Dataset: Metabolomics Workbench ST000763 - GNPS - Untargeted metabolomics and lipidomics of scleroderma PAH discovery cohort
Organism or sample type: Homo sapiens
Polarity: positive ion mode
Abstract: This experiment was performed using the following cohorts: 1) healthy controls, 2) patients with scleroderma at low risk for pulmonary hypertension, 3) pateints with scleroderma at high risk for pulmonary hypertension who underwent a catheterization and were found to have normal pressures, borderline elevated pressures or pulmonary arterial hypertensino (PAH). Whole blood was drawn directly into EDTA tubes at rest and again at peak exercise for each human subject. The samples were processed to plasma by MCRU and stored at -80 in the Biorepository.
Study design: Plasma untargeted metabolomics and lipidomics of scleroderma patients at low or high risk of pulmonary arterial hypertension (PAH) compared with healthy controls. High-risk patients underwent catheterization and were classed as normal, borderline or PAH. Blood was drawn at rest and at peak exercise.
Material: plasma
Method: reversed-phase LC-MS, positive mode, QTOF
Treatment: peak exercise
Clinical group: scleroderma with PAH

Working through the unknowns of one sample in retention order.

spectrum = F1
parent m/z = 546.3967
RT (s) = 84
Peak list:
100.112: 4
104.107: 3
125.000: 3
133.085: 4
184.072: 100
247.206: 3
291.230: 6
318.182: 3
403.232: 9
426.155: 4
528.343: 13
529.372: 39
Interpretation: Precursor loses NH3 to 529.372. Formula: undetermined. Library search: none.

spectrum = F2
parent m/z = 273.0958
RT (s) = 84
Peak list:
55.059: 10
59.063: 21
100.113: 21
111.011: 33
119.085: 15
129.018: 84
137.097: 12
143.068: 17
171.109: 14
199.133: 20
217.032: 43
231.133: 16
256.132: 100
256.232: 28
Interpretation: Tentative composition C12H17O7+. This scan alone may not settle the call.

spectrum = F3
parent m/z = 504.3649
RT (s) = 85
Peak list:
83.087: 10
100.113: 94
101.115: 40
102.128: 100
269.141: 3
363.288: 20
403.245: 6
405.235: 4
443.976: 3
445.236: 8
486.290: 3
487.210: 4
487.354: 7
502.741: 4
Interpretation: Fragments with one fitting formula: 102.128 C6H16N+, 100.113 C6H14N+. Formula: undetermined. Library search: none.

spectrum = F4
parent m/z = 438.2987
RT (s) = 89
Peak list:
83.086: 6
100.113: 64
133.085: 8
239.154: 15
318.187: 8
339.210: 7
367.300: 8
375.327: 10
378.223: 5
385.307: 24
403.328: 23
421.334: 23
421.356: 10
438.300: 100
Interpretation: Tentative composition C21H45NO6P+. The call may need more than this one scan.

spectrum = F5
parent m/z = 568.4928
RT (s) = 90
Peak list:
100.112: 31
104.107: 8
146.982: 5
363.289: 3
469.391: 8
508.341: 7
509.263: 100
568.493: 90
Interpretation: Fragments with one fitting formula: 104.107 C5H14NO+, 100.112 C6H14N+. Formula: undetermined. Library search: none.

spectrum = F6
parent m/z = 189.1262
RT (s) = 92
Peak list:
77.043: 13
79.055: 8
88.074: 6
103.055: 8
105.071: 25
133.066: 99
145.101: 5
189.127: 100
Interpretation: Fragments with one fitting formula: 145.101 C11H13+, 79.055 C6H7+. Formula: undetermined. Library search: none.

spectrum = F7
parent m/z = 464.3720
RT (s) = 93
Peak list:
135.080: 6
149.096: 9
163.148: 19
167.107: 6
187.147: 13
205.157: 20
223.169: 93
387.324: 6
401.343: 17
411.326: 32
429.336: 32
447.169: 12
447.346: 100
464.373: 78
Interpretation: C28H50NO4+; most likely C28H46O4 as [M+NH4]+. No structure assigned.
Peak assignments: 135.080 C9H11O+; 149.096 C10H13O+; 163.148 C12H19+; 167.107 C10H15O2+; 223.169 C14H23O2+; 401.343 C27H45O2+; 411.326 C28H43O2+; 429.336 C28H45O3+; 447.346 C28H47O4+; 464.373 precursor

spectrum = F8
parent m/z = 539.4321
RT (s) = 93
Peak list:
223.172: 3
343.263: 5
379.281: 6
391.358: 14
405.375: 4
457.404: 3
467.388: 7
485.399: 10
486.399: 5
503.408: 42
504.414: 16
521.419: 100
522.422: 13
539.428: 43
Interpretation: C32H59O6+; most likely C32H58O6 as [M+H]+. No structure assigned.
Peak assignments: 391.358 C26H47O2+; 405.375 C27H49O2+; 467.388 C32H51O2+; 485.399 C32H53O3+; 503.408 C32H55O4+; 521.419 C32H57O5+; 539.428 precursor
Chance of each structure for C32H58O6 [M+H]+: 13,20-dioxodotriacontanedioic acid, O=C(O)CCCCCCCCCCCC(=O)CCCCCCC(=O)CCCCCCCCCCCC(=O)O 0.11; none of these 0.89
